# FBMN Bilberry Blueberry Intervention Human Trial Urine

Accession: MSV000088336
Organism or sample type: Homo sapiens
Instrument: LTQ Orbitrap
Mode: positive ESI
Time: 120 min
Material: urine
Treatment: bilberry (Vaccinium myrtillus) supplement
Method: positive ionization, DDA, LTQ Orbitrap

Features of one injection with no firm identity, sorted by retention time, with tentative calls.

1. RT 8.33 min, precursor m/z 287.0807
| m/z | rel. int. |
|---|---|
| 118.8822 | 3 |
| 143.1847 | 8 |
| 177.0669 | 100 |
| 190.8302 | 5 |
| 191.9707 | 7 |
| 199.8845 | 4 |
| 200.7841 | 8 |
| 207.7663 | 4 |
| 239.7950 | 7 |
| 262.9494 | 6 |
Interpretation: Ion C9H21O6P2+, likely [M+H]+ of C9H20O6P2; structure open. This scan alone may not settle the call. Confidence 0.70.
Annotated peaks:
  177.0669 = C7H14O3P+
Candidates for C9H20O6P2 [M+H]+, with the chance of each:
  CCC1(COP(C)(=O)OC)COP(C)(=O)OC1 0.24
  not listed 0.76

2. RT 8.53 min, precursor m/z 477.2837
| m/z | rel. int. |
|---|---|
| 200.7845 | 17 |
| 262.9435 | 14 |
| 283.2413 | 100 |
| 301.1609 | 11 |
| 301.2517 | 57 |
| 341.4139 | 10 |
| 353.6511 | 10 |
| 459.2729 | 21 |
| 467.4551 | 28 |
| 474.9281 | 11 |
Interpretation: Tentative composition C27H41O7+. Confidence 0.79.
Annotated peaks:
  459.2729 = C27H39O6+ (H2O lost)
  301.2517 = C21H33O+
  283.2413 = C21H31+

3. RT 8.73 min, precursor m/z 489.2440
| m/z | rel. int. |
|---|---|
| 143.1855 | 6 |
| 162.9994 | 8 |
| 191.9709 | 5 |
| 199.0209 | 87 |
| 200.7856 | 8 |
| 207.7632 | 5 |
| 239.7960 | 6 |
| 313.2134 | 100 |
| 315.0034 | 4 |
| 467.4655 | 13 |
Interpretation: Ion C25H38NaO8+, likely [M+Na]+ of C25H38O8; structure open. This scan alone may not settle the call. Confidence 0.75.
Annotated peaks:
  313.2134 = C19H30NaO2+
  199.0209 = C6H8NaO6+
  162.9994 = C6H4NaO4+
Candidates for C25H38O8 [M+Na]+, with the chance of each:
  Androsterone glucuronide, CC12CCC3C(CCC4CC(OC5OC(C(=O)O)C(O)C(O)C5O)CCC43C)C1CCC2=O 0.17
  not listed 0.83
